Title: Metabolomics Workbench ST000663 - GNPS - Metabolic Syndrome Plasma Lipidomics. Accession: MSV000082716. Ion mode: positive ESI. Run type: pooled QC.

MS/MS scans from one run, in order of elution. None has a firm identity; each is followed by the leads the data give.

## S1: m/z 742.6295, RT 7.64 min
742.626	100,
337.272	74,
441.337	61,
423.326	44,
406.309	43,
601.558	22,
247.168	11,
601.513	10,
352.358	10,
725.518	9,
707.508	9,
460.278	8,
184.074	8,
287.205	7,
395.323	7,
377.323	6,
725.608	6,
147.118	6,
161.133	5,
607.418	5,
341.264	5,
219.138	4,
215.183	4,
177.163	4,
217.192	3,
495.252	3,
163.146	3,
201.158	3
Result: Fragments with one fitting formula: 161.133 C12H17+, 147.118 C11H15+.

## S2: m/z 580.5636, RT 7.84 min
562.554	100 [C37H72NO2+ (H2O lost)],
264.270	37 [C18H34N+],
562.528	20,
580.560	16,
250.253	11 [C17H32N+],
544.559	5,
282.288	3,
254.264	2,
252.270	2,
175.117	2,
149.021	2,
391.292	2,
190.148	1
Result: A weak lead: Cer 37:1;O2, C37H73NO3, [M+H]+.

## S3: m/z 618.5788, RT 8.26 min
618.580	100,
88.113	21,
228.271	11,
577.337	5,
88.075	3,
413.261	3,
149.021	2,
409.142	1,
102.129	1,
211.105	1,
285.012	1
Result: Composition C38H77NNaO3+; not identified further. This ion alone may not settle the call.

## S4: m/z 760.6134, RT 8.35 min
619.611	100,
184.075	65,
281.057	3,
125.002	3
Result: Ion formula probably C43H87NO7P+.

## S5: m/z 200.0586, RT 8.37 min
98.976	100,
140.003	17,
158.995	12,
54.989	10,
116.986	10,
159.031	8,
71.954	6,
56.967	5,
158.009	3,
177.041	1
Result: Likely calcium adduct ion: CaC7H14NO3+.

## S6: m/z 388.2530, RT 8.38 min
371.227	100 [C16H35O9+ (NH3 lost)],
371.311	67,
129.053	55,
283.178	34 [C15H25NO4+•],
177.115	16 [C11H15NO+•],
111.045	16 [C6H7O2+],
102.128	14,
88.115	11,
328.112	11,
133.084	10,
102.136	6,
327.899	6,
284.981	5,
89.061	5
Result: Ion formula probably C16H38NO9+.

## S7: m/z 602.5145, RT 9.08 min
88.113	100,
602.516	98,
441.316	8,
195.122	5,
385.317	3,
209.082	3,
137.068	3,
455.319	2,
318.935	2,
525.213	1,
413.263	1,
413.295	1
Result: Fragments with one fitting formula: 88.113 C5H14N+. Candidate ion formulas, none certain: C38H68NO4+ (score 0.23, explains 57%).

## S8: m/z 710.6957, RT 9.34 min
710.702	100 [C45H92NO4+ precursor],
692.689	48 [C45H90NO3+ (H2O lost)],
411.348	10,
605.555	5,
674.688	5,
577.518	4,
310.307	4,
409.329	3,
521.453	3,
437.358	3,
675.603	3,
493.427	2,
328.321	2 [C20H42NO2+],
465.388	2,
369.352	2 [C27H45+],
674.655	1,
413.268	1,
382.403	1,
292.301	1,
346.333	1,
521.473	1
Result: Likely the lipid Cer 45:0;O3 (C45H91NO4, [M+H]+).

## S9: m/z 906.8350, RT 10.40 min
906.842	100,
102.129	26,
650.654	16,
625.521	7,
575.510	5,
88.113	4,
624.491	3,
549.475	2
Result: Ion formula probably C57H110NO6+. The selected precursor is its M+2 isotope peak.

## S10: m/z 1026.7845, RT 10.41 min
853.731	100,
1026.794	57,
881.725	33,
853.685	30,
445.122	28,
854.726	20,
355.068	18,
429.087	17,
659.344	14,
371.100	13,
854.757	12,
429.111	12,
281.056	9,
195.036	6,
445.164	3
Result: Reads as siloxane background ion. A better scan would help confirm this.

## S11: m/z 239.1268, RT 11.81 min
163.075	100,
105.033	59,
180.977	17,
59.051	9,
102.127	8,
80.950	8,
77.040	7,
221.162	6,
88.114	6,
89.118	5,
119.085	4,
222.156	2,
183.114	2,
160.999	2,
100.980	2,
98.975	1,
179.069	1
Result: Candidate ion formulas, none certain: C13H19O4+ (score 0.58, explains 41%). Top candidate: [M+H]+ of C13H18O4. Under C13H19O4+: peaks explained: 163.075 C10H11O2+, 105.033 C7H5O+.

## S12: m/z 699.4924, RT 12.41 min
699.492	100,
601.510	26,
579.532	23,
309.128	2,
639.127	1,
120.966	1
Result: Composition C37H73NaO8P+; not identified further. A better scan would help confirm this.

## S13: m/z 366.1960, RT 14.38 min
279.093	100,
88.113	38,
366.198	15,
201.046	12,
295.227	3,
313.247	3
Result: Fragments with one fitting formula: 88.113 C5H14N+. Candidate ion formulas, none certain: C25H24N3+ (score 0.36, explains 85%).

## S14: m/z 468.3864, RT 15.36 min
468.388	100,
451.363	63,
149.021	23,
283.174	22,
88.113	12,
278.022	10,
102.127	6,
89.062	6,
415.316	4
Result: Precursor loses NH3 to 451.363. Fragments with one fitting formula: 102.127 C6H16N+, 88.113 C5H14N+.

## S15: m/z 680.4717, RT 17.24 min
663.452	100 [C42H64O4P+ (NH3 lost)],
607.386	31,
551.328	21 [C34H48O4P+ (C8H19N lost)],
495.264	20 [C30H40O4P+ (C12H27N lost)],
680.479	10 [C42H67NO4P+ precursor],
439.206	4
Result: Likely Tris(2,4-di-tert-butylphenyl)phosphate, CC(C)(C)c1ccc(OP(=O)(Oc2ccc(C(C)(C)C)cc2C(C)(C)C)Oc2ccc(C(C)(C)C)cc2C(C)(C)C)c(C(C)(C)C)c1 or a close isomer (C42H63O4P, [M+NH4]+). Class: Organic phosphoric acids and derivatives.
Possible structures for C42H63O4P [M+NH4]+ (probability): Tris(2,4-di-tert-butylphenyl)phosphate, CC(C)(C)c1ccc(OP(=O)(Oc2ccc(C(C)(C)C)cc2C(C)(C)C)Oc2ccc(C(C)(C)C)cc2C(C)(C)C)c(C(C)(C)C)c1 0.36; tris(3,5-ditert-butylphenyl) phosphate, CC(C)(C)c1cc(OP(=O)(Oc2cc(C(C)(C)C)cc(C(C)(C)C)c2)Oc2cc(C(C)(C)C)cc(C(C)(C)C)c2)cc(C(C)(C)C)c1 0.04; none of these 0.60

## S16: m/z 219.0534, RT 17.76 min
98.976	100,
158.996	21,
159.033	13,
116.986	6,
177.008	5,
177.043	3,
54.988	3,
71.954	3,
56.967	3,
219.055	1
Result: Reads as metal adduct ion.
